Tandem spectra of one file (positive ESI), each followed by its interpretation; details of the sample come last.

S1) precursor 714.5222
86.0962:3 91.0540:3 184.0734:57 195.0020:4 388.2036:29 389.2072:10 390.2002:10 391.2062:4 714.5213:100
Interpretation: Low-mass fragments fit 91.0540 C7H7+, 86.0962 C5H12N+. Retention 495 s.

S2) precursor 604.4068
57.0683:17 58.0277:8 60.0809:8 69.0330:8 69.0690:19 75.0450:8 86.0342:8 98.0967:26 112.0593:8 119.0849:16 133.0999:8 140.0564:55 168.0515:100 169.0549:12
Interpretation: Low-mass fragments fit 119.0849 C9H11+, 98.0967 C6H12N+, 69.0690 C5H9+, 60.0809 C3H10N+. Retention 501 s.

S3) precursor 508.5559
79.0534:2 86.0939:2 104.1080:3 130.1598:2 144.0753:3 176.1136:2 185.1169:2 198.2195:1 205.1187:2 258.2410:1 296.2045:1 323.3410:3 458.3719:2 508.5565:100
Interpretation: Low-mass fragments fit 130.1598 C8H20N+, 79.0534 C6H7+. Retention 502 s.

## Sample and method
Organism: Tunicata
MS platform: 6545 Q-TOF LC/MS
Preparation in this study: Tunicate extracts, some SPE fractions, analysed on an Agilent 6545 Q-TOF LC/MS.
Material: tunicate
Method: Agilent 6545 Q-TOF LC/MS
Study: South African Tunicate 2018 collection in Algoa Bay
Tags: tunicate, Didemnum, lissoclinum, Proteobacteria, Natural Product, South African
